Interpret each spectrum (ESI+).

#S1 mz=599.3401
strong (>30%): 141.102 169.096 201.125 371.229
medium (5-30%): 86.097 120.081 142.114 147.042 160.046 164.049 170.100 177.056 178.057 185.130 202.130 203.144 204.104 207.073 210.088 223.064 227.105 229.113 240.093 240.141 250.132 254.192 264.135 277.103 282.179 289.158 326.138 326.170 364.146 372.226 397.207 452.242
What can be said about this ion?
Ion C27H47N6O9+, likely [M+H]+ of C27H46N6O9; structure open. A better scan would help confirm this. (p = 0.89). Retention time: 215 s.
Fragment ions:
- 86.097 C5H12N+
- 120.081 C8H10N+
- 141.102 C7H13N2O+
- 147.042 C7H5N3O+•
- 169.096 C8H13N2O2+
- 201.125 C12H15N3+•
- 203.144 C14H19O+
- 207.073 C5H11N4O5+
- 210.088 C9H12N3O3+
- 227.105 C11H11N6+
- 240.093 C5H14N5O6+
- 289.158 C21H21O+
- 326.138 C19H20NO4+
- 326.170 C15H24N3O5+
- 364.146 C12H22N5O8+
- 397.207 C18H29N4O6+
- 452.242 C25H32N4O4+•

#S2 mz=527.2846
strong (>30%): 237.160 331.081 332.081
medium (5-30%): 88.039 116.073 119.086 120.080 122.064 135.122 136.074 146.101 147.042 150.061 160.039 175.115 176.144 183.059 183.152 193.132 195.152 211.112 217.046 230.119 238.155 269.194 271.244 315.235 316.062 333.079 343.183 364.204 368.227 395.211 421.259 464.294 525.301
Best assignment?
Tentatively chlamydocin, CC1(C)NC(=O)C(CCCCCC(=O)C2CO2)NC(=O)C2CCCN2C(=O)C(Cc2ccccc2)NC1=O or a related isomer (C28H38N4O6, [M+H]+). A better scan would help confirm this. (p = 0.64). Retention time: 301 s.
Possible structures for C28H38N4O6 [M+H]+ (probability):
- 64% chlamydocin, CC1(C)NC(=O)C(CCCCCC(=O)C2CO2)NC(=O)C2CCCN2C(=O)C(Cc2ccccc2)NC1=O
- 36% not listed
Fragment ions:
- 88.039 C3H6NO2+
- 119.086 C9H11+
- 120.080 C8H10N+
- 147.042 C7H5N3O+•
- 160.039 C9H6NO2+
- 176.144 C12H18N+
- 193.132 C11H17N2O+
- 211.112 C15H15O+
- 217.046 C7H9N2O6+
- 237.160 C13H21N2O2+
- 238.155 C12H20N3O2+
- 331.081 C15H13N3O6+•
- 395.211 C27H27N2O+ loss of CH12N2O5

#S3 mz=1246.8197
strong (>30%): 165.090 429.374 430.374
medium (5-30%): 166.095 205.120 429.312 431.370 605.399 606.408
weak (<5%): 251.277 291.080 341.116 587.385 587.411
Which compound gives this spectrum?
Ion formula probably C70H117O18+. The selected precursor is its M+1 isotope peak. (p = 0.75). Retention time: 450 s.

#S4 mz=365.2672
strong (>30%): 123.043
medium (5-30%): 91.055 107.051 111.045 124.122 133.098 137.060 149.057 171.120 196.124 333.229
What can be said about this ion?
Ion formula probably C22H37O4+. Retention time: 456 s.

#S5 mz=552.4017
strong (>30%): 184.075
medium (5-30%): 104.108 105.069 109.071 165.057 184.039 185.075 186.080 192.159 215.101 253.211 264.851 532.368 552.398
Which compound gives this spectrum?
Ion C28H59NO7P+, likely [M+H]+ of C28H58NO7P; structure open. (p = 0.94). Retention time: 497 s.
Fragment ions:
- 105.069 C8H9+
- 184.075 C12H10NO+
- 192.159 C9H22NO3+
- 552.398 precursor

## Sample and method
Species: Mus musculus
Acquired on: maXis
Preparation in this study: Fecal extracts analysed by LC-MS/MS on a maXis qTOF instrument; solvent blanks were run between samples.
Sample: treatment: antibiotics (ampicillin, vancomycin, neomycin, metronidazole) and bile acid gavage; material: feces; method: maXis qTOF, LC-MS/MS; time: 24 hours
Project: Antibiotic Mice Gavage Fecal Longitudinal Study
Tags: Bile Acids, Gavage Mice, Fecal Longitudinal
